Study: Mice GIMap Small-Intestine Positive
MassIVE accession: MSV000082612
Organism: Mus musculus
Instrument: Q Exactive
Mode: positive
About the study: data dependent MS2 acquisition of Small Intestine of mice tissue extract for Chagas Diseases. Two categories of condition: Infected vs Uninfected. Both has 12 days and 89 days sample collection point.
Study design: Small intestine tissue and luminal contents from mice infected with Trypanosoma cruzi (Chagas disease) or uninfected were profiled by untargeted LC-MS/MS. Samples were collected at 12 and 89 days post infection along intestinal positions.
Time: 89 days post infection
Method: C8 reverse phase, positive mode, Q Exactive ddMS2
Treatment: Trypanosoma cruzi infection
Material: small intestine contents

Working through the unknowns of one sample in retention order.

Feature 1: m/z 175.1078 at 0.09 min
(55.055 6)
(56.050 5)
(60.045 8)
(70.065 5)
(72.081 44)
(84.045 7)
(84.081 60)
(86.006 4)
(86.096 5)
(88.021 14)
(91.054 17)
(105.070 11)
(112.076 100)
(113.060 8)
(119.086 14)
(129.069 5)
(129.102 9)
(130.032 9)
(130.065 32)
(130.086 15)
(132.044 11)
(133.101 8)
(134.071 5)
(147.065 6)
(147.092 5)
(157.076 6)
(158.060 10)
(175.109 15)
Precursor loses CH3NO to 130.086. Likely formula C7H14N2O3 ([M+H]+, ion C7H15N2O3+). (p = 0.77)

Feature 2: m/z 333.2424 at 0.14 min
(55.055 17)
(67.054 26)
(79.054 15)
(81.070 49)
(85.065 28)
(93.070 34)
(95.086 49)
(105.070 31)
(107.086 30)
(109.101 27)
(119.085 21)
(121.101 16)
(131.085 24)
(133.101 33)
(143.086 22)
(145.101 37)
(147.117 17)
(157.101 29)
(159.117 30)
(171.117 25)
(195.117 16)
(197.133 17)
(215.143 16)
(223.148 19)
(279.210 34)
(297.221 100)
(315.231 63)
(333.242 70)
Precursor loses 2 H2O to 297.221, 3 H2O to 279.210. Likely formula C21H32O3 ([M+H]+, ion C21H33O3+). Class: Steroids and steroid derivatives. (p = 0.84).
Ranked candidates for C21H32O3 [M+H]+: Alfaxalone, CC(=O)C1CCC2C3CCC4CC(O)CCC4(C)C3C(=O)CC12C, p=0.30 | CC(=O)C1=CCC2C3CCC4CC(O)C(O)CC4(C)C3CCC12C, p=0.13 | 21-Hydroxypregnenolone, CC12CCC(O)CC1=CCC1C2CCC2(C)C(C(=O)CO)CCC12, p=0.12 | CC(=O)C1CCC2C3CC(O)=C4CC(O)CCC4(C)C3CCC12C, p=0.08 | none of these, p=0.37

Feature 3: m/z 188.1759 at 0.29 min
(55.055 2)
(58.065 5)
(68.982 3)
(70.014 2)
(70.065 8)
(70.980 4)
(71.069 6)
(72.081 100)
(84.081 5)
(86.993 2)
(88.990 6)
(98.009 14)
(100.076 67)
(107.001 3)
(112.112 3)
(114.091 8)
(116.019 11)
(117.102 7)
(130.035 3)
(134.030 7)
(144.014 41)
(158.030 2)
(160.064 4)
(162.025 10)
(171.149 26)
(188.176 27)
Precursor loses NH3 to 171.149. Likely N1-Acetylspermidine, CC(=O)NCCCNCCCCN (C9H21N3O, [M+H]+). Class: Carboximidic acids and derivatives. (p = 0.83).
Ranked candidates for C9H21N3O [M+H]+: N1-Acetylspermidine, CC(=O)NCCCNCCCCN, p=0.83 | none of these, p=0.17

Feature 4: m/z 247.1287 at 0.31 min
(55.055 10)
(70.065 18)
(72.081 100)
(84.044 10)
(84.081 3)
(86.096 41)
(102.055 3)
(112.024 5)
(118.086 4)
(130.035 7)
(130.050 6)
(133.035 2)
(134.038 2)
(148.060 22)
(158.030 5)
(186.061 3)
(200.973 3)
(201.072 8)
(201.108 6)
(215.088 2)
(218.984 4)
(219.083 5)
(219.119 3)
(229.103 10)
[M+H]+ of C10H18N2O5; probably Val-Glu, CC(C)C(N)C(=O)NC(CCC(=O)O)C(=O)O or a near isomer. Class: Carboxylic acids and derivatives. (p = 0.71).
Ranked candidates for C10H18N2O5 [M+H]+: Val-Glu, CC(C)C(N)C(=O)NC(CCC(=O)O)C(=O)O, p=0.71 | none of these, p=0.29

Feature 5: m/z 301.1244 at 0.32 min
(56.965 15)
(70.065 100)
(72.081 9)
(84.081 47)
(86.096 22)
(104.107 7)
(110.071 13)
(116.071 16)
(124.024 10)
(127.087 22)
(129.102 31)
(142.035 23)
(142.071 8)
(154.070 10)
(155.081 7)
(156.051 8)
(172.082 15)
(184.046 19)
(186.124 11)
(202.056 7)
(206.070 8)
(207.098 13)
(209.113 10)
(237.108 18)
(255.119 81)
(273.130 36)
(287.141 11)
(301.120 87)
Precursor loses CO to 273.130, CH2O2 to 255.119, CH2O2 + H2O to 237.108, C5H7NO3 to 172.082. Low-mass fragments fit 86.096 C5H12N+, 84.081 C5H10N+, 72.081 C4H10N+, 70.065 C4H8N+. Commonly read as 86.096 (leucine or isoleucine immonium), 84.081 (lysine or pipecolate immonium), 70.065 (proline immonium), though other structures fit. Candidate ion formulas, none certain: C9H21N2O9+ 0.74. If right, neutral C9H20N2O9, [M+H]+.

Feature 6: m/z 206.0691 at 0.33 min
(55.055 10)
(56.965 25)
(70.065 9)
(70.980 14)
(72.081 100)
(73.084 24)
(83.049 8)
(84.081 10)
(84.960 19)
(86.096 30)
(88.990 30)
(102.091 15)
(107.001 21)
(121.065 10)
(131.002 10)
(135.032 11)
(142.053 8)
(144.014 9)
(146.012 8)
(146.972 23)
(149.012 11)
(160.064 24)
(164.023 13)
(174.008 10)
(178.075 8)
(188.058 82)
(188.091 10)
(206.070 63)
Precursor loses H2O to 188.058, C3H6 to 164.023, CH2O2 to 160.064. Low-mass fragments fit 102.091 C5H12NO+, 86.096 C5H12N+, 84.081 C5H10N+, 72.081 C4H10N+, 55.055 C4H7+. Commonly read as 86.096 (leucine or isoleucine immonium), though other structures fit. Candidate ion formulas, none certain: C7H13ClN3O2+ 0.10.

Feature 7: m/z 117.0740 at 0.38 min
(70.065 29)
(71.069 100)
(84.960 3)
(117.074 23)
Precursor loses CH2O2 to 71.069. Composition C5H10NO2+; not identified further. What was isolated is the M+1 isotope of that ion.

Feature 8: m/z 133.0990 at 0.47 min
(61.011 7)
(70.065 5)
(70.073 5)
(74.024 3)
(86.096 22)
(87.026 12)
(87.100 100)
Low-mass fragments fit 86.096 C5H12N+, 70.065 C4H8N+. Commonly read as 86.096 (leucine or isoleucine immonium), though other structures fit.

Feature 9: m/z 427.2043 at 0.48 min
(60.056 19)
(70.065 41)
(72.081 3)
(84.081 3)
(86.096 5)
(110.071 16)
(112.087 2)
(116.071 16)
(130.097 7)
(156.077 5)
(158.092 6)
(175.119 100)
Low-mass fragments fit 158.092 C6H12N3O2+, 130.097 C5H12N3O+, 116.071 C5H10NO2+, 110.071 C5H8N3+, 70.065 C4H8N+. Commonly read as 110.071 (histidine immonium), 70.065 (proline immonium), though other structures fit. Candidate ion formulas, none certain: C16H27N8O6+ 0.09.

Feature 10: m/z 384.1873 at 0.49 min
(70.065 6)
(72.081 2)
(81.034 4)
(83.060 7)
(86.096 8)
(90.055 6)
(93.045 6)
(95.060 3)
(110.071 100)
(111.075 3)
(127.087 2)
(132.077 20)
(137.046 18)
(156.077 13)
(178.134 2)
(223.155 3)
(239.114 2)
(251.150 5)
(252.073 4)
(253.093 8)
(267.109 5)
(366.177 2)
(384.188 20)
[M+H]+ of C16H25N5O6; a weak lead is CC(C)CC(NC(=O)C(N)Cc1cnc[nH]1)C(=O)NC(CC(=O)O)C(=O)O or something close to it. Class: Polypeptides. (p = 0.52).
Ranked candidates for C16H25N5O6 [M+H]+: CC(C)CC(NC(=O)C(N)Cc1cnc[nH]1)C(=O)NC(CC(=O)O)C(=O)O, p=0.11 | CCC(C)C(NC(=O)C(N)Cc1cnc[nH]1)C(=O)NC(CC(=O)O)C(=O)O, p=0.06 | none of these, p=0.83

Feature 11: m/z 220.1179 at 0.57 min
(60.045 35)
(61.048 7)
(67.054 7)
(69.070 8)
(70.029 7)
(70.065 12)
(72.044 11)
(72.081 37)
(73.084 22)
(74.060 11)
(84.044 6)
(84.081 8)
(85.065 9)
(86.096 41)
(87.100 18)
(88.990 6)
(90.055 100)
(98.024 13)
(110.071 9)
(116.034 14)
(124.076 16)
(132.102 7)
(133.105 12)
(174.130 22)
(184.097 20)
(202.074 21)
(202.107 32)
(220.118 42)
Precursor loses H2O to 202.107, 2 H2O to 184.097, C6H10O4 to 74.060. Likely pantothenic acid, CC(C)(CO)C(O)C(=O)NCCC(=O)O (C9H17NO5, [M+H]+). (p = 0.78).
Ranked candidates for C9H17NO5 [M+H]+: pantothenic acid, CC(C)(CO)C(O)C(=O)NCCC(=O)O, p=0.78 | none of these, p=0.22

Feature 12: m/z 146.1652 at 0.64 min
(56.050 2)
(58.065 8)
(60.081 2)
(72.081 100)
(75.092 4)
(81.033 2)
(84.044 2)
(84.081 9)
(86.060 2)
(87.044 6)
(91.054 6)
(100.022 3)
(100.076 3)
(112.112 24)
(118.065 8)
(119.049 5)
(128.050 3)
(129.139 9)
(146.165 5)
Best structure, with high confidence: spermidine, NCCCCNCCCN (C7H19N3, [M+H]+). Class: Organonitrogen compounds. A better scan would help confirm this. (p = 0.91).
Ranked candidates for C7H19N3 [M+H]+: spermidine, NCCCCNCCCN, p=0.91 | none of these, p=0.09

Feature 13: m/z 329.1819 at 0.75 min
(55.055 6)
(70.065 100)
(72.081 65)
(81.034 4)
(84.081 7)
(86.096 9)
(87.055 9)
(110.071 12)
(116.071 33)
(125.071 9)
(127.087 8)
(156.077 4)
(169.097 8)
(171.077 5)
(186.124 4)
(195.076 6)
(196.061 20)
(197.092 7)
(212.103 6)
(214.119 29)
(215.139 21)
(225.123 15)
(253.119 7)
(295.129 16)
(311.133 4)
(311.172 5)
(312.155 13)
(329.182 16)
Precursor loses NH3 to 312.155. [M+H]+ of C14H24N4O5; a weak lead is Val-Asn-Pro, CC(C)C(N)C(=O)NC(CC(N)=O)C(=O)N1CCCC1C(=O)O or something close to it. (p = 0.66).
Ranked candidates for C14H24N4O5 [M+H]+: Val-Asn-Pro, CC(C)C(N)C(=O)NC(CC(N)=O)C(=O)N1CCCC1C(=O)O, p=0.66 | none of these, p=0.34

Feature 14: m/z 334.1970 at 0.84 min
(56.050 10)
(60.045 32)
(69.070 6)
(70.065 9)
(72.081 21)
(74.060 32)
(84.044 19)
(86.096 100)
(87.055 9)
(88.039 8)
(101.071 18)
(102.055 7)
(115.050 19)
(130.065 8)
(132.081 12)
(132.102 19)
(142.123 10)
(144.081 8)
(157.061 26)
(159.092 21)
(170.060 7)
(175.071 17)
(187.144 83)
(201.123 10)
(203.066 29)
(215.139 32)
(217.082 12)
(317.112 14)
Likely formula C14H27N3O6 ([M+H]+, ion C14H28N3O6+). (p = 0.98).
Ranked candidates for C14H27N3O6 [M+H]+: Ile-Thr-Thr, CCC(C)C(N)C(=O)NC(C(=O)NC(C(=O)O)C(C)O)C(C)O, p=0.18 | none of these, p=0.82

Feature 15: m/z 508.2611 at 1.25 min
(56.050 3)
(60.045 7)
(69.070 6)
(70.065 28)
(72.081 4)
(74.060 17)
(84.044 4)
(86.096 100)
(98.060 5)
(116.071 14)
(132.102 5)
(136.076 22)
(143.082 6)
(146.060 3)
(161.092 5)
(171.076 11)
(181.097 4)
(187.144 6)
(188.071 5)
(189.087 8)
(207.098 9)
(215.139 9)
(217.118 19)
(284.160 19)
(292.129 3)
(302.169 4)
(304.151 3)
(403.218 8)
Likely formula C20H37N5O10 ([M+H]+, ion C20H38N5O10+). (p = 0.84)
